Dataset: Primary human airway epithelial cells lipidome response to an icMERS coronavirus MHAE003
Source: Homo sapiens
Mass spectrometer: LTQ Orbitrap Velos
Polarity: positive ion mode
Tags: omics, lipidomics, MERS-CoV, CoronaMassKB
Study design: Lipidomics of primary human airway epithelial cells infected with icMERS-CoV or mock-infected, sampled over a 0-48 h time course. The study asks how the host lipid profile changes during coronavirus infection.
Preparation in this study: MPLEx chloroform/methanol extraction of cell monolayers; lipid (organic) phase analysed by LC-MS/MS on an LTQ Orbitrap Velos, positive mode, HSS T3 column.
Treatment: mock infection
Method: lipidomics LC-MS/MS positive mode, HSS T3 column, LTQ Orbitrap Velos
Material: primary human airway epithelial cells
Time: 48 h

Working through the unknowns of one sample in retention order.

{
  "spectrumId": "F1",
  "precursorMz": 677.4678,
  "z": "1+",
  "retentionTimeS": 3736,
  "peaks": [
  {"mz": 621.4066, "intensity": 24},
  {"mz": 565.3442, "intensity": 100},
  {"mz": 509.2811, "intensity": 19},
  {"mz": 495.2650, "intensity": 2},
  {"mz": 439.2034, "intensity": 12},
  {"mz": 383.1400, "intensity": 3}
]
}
Ion formula probably C43H66O4P+. Confidence 0.52.
Fragment ions: 621.4066 C39H58O4P+ (C4H8 lost) | 565.3442 C35H50O4P+ (C8H16 lost) | 509.2811 C31H42O4P+ (C12H24 lost) | 439.2034 C26H32O4P+

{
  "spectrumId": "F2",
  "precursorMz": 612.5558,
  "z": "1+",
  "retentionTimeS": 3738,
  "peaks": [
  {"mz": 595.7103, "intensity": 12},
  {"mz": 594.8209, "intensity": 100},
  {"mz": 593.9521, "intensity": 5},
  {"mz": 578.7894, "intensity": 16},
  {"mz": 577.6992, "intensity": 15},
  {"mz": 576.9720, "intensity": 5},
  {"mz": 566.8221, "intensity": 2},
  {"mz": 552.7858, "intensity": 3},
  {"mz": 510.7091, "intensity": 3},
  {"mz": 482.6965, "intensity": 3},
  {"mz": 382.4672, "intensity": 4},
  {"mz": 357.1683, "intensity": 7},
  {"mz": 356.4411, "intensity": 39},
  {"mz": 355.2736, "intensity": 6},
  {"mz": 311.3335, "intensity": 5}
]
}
Ion formula probably C37H74NO5+. Much of the strong signal is not assigned to this ion.

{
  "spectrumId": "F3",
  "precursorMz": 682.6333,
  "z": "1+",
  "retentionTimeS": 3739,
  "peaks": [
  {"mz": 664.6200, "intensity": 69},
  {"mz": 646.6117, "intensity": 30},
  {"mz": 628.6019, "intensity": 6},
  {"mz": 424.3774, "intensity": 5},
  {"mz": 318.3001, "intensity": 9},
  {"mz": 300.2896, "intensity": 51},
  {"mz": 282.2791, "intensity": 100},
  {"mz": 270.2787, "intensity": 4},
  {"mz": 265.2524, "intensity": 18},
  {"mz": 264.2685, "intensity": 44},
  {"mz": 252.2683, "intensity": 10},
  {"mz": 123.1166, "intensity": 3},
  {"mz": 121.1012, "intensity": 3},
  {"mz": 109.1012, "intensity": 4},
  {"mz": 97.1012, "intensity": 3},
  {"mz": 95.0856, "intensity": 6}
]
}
A weak lead: Cer 42:1;O4, C42H83NO5, [M+H]+. Confidence 0.55.
Fragment ions: 664.6200 C42H82NO4+ (H2O lost) | 646.6117 C42H80NO3+ (2 H2O lost) | 628.6019 C42H78NO2+ (3 H2O lost) | 424.3774 C26H50NO3+ | 318.3001 C18H40NO3+ | 300.2896 C18H38NO2+ | 282.2791 C18H36NO+ | 265.2524 C18H33O+ | 264.2685 C18H34N+ | 252.2683 C17H34N+ | 95.0856 C7H11+

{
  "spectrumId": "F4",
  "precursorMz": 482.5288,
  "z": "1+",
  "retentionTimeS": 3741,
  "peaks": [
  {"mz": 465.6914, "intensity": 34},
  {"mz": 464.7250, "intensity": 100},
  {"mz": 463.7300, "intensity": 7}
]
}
The ion is C32H68NO+. This scan alone may not settle the call.

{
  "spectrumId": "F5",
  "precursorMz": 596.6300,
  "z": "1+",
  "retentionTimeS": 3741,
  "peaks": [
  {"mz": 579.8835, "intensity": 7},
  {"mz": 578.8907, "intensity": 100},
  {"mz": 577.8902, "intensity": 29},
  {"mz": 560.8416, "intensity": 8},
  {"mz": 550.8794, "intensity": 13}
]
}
Ion formula probably C39H82NO2+. This scan alone may not settle the call.

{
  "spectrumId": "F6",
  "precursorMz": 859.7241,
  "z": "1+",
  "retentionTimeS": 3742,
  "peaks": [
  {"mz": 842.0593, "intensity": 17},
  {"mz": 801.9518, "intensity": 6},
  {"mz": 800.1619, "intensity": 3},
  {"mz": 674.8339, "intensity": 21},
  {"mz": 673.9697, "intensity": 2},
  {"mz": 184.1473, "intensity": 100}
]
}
Ion formula probably C49H100N2O7P+. This scan alone may not settle the call.

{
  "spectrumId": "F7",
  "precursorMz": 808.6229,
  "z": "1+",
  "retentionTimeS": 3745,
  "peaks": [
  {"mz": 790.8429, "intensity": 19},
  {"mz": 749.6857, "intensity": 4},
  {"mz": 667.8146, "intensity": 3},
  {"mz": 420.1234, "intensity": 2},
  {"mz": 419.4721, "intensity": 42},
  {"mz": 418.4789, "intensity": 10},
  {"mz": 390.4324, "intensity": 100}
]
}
Ion formula probably C47H87NO7P+. This scan alone may not settle the call. Much of the strong signal is not assigned to this ion.

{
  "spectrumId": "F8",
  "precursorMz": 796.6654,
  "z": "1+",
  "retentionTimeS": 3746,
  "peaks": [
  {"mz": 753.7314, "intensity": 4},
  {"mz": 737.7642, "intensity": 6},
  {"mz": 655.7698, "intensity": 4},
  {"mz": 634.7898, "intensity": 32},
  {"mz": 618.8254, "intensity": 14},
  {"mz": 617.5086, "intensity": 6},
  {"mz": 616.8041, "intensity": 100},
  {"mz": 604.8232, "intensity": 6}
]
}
The ion is C47H90NO8+. This scan alone may not settle the call. Much of the strong signal is not assigned to this ion.
